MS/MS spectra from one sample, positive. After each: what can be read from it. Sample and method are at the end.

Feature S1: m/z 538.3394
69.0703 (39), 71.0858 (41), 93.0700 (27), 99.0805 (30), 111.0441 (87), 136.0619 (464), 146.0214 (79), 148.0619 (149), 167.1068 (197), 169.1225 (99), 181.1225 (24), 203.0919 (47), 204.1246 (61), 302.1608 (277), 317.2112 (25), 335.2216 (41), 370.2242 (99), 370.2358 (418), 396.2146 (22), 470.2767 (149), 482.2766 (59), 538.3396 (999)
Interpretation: Neutral losses: C4H8 to 482.2766, C5H8 to 470.2767. Fragments with one fitting formula: 169.1225 C10H17O2+, 148.0619 C6H6N5+, 111.0441 C6H7O2+, 99.0805 C6H11O+, 93.0700 C7H9+, 71.0858 C5H11+, 69.0703 C5H9+. Observed at 324 s.

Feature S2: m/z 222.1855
58.0657 (8, C3H8N+), 95.0856 (8, C7H11+), 96.0809 (47, C6H10N+), 97.0648 (14, C6H9O+), 109.0889 (7), 111.9685 (8), 139.9634 (9), 152.1436 (120, C10H18N+ loss of C4H6O), 157.9741 (19), 166.1230 (8, C10H16NO+ loss of C4H8), 179.1067 (6), 181.0614 (7), 181.1226 (42), 181.1590 (29, C12H21O+ loss of C2H3N), 222.1857 (999, precursor)
Interpretation: Ion formula probably C14H24NO+. Confidence 0.74. Observed at 332 s.

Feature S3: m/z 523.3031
57.0704 (280, C4H9+), 69.0703 (59, C5H9+), 71.0859 (434, C5H11+), 73.0652 (144, C4H9O+), 81.0702 (52, C6H9+), 83.0857 (168, C6H11+), 85.1013 (163, C6H13+), 87.0442 (42, C4H7O2+), 89.0599 (999), 97.1013 (67, C7H13+), 117.0911 (57, C6H13O2+), 133.0861 (561), 177.1127 (117), 210.8637 (43), 245.2377 (42), 285.2791 (59, C18H37O2+), 327.2011 (157), 329.3052 (42), 447.3475 (84), 477.3191 (47), 495.8339 (55), 523.3036 (346, precursor)
Interpretation: Ion formula probably C30H44NaO6+. Confidence 0.55. Observed at 341 s.

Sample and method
Organism: Methylobacter tundripaludum
MS platform: Q-Exactive
Preparation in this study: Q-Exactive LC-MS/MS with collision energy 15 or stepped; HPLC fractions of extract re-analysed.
Method: stepped collision energy
Title: Methylobacter Natural Product Discovery
Repository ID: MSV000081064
